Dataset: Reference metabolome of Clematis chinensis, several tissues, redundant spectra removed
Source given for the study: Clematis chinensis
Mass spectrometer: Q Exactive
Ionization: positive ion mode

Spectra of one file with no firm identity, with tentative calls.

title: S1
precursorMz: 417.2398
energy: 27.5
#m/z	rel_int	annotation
55.0550	14	C4H7+
57.0343	8	C3H5O+
67.0550	62	C5H7+
69.0706	16	C5H9+
79.0549	18	C6H7+
81.0705	71	C6H9+
83.0860	8	C6H11+
91.0547	13	C7H7+
93.0703	19	C7H9+
95.0860	69	C7H11+
98.9846	100	H4O4P+
105.0702	9	C8H9+
107.0859	12	C8H11+
109.1014	32	C8H13+
119.0857	9	C9H11+
121.1014	13	C9H13+
123.1170	16	C9H15+
133.1014	9	C10H13+
135.1168	8	C10H15+
137.1322	8	C10H17+
147.1168	9	C11H15+
149.1326	6	C11H17+
151.1482	7	C11H19+
155.0102	97	C3H8O5P+
161.1322	7	C12H17+
175.1480	6	C13H19+
245.2264	21	C18H29+
263.2367	45	C18H31O+
Interpretation: Tentative composition C21H38O6P+.
Ranked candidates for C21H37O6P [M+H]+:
CPA(18:2(9Z,12Z)/0:0), CCCCCC=CCC=CCCCCCCCC(=O)OCC1COP(=O)(O)O1, p=43%
other, p=57%

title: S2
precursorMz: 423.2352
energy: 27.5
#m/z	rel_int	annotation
70.9106	1
81.0705	1	C6H9+
95.0862	1	C7H11+
116.1163	1
203.0526	1	C6H12NaO6+
243.1364	1	C14H20NaO2+
261.1457	6	C14H22NaO3+
288.2944	1
297.1320	2	C13H22NaO6+
305.6728	1
335.1853	1	C19H27O5+ (C2H9NaO2 lost)
353.1575	1	C16H26NaO7+ (C5H10 lost)
423.2359	100	C21H36NaO7+ precursor
Interpretation: Tentative composition C21H36NaO7+.

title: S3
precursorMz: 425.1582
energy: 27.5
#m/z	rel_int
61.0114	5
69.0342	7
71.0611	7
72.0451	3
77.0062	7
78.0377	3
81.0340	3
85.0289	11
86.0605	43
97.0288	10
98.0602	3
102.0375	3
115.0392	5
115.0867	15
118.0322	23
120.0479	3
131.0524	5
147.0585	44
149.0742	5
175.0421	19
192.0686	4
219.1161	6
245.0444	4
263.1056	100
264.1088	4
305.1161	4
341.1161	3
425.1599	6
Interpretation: Mass differences fit C6H10O5 to 263.1056. Ranked ion formulas (unconfirmed): C16H29N2O9S+ (100% of fragment height). If C16H29N2O9S+: fragment formulas: 305.1161 C12H21N2O5S+, 263.1056 C10H19N2O4S+, 219.1161 C9H19N2O2S+, 192.0686 C7H14NO3S+, 175.0421 C7H11O3S+, 149.0742 C5H13N2OS+, 147.0585 C5H11N2OS+, 131.0524 C6H11OS+, 118.0322 C4H8NOS+, 115.0867 C5H11N2O+, 115.0392 C5H7O3+, 97.0288 C5H5O2+, 86.0605 C4H8NO+, 85.0289 C4H5O2+, 77.0062 C2H5OS+, 71.0611 C3H7N2+, 69.0342 C4H5O+, 61.0114 C2H5S+.

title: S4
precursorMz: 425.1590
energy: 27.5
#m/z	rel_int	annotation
69.0706	5	C5H9+
91.0547	17	C7H7+
103.0545	7	C8H7+
105.0701	11	C8H9+
118.0414	8
119.0494	16	C8H7O+
130.0414	11	C9H6O+•
131.0490	12	C9H7O+
137.0595	17	C8H9O2+
146.0361	62	C9H6O2+•
147.0439	35	C9H7O2+
148.0517	9
161.0596	64	C10H9O2+
162.0674	24	C10H10O2+•
163.0388	29	C9H7O3+
171.0802	5	C12H11O+
177.0182	15	C9H5O4+
189.0907	6	C12H13O2+
191.0336	53	C10H7O4+
203.0335	21	C11H7O4+
215.0699	6	C13H11O3+
217.0854	7	C13H13O3+
245.0807	14	C14H13O4+
247.0963	20	C14H15O4+
395.1479	8	C23H23O6+ (CH2O lost)
407.1483	99	C24H23O6+ (H2O lost)
408.1519	7
425.1587	100	C24H25O7+ precursor
Interpretation: Likely formula C24H24O7 ([M+H]+, ion C24H25O7+). Likely class: Coumarinolignans.

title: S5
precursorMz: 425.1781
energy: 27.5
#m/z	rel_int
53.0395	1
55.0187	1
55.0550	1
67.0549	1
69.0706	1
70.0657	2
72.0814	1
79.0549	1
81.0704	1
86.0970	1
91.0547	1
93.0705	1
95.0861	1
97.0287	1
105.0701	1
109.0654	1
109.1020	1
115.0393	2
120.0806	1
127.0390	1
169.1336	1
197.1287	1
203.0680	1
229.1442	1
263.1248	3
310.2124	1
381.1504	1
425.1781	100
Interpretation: Mass differences fit C6H10O5 to 263.1248. Small ions: 127.0390 C6H7O3+, 120.0806 C8H10N+, 115.0393 C5H7O3+, 109.1020 C8H13+, 109.0654 C7H9O+, 105.0701 C8H9+, 97.0287 C5H5O2+, 95.0861 C7H11+, 93.0705 C7H9+, 91.0547 C7H7+, 86.0970 C5H12N+, 81.0704 C6H9+, 79.0549 C6H7+, 72.0814 C4H10N+, 70.0657 C4H8N+, 69.0706 C5H9+, 67.0549 C5H7+, 55.0550 C4H7+, 55.0187 C3H3O+. Possible markers: 120.0806 (phenylalanine immonium), 91.0547 (benzyl or tropylium), 86.0970 (leucine or isoleucine immonium).

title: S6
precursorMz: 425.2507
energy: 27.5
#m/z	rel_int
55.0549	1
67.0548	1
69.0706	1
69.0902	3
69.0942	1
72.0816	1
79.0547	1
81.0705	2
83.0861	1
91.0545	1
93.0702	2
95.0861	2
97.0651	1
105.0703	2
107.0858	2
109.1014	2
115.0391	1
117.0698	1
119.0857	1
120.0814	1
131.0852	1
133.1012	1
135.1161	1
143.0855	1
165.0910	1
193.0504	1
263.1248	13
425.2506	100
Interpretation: Small ions: 143.0855 C11H11+, 133.1012 C10H13+, 120.0814 C8H10N+, 119.0857 C9H11+, 117.0698 C9H9+, 115.0391 C5H7O3+, 109.1014 C8H13+, 107.0858 C8H11+, 105.0703 C8H9+, 97.0651 C6H9O+, 95.0861 C7H11+, 93.0702 C7H9+, 91.0545 C7H7+, 83.0861 C6H11+, 81.0705 C6H9+, 79.0547 C6H7+, 69.0706 C5H9+, 67.0548 C5H7+.

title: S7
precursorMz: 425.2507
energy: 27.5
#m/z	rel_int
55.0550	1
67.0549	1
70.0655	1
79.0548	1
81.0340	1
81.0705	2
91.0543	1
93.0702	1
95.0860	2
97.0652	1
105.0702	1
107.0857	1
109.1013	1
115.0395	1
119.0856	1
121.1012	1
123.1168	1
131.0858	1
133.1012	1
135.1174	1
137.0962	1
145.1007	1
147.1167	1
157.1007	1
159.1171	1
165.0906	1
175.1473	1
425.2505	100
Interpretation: Small ions: 159.1171 C12H15+, 157.1007 C12H13+, 147.1167 C11H15+, 145.1007 C11H13+, 137.0962 C9H13O+, 135.1174 C10H15+, 133.1012 C10H13+, 131.0858 C10H11+, 123.1168 C9H15+, 121.1012 C9H13+, 119.0856 C9H11+, 115.0395 C5H7O3+, 109.1013 C8H13+, 107.0857 C8H11+, 105.0702 C8H9+, 97.0652 C6H9O+, 95.0860 C7H11+, 93.0702 C7H9+, 91.0543 C7H7+, 81.0705 C6H9+, 81.0340 C5H5O+, 79.0548 C6H7+, 70.0655 C4H8N+, 67.0549 C5H7+, 55.0550 C4H7+. Possible markers: 91.0543 (benzyl or tropylium), 70.0655 (proline immonium).

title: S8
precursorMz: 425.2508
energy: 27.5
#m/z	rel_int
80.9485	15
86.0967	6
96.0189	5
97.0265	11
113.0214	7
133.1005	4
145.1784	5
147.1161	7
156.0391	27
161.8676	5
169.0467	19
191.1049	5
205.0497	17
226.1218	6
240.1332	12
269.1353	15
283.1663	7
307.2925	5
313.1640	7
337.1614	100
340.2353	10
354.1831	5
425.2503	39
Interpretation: Small ions: 96.0189 C3H2N3O+, 86.0967 C5H12N+.
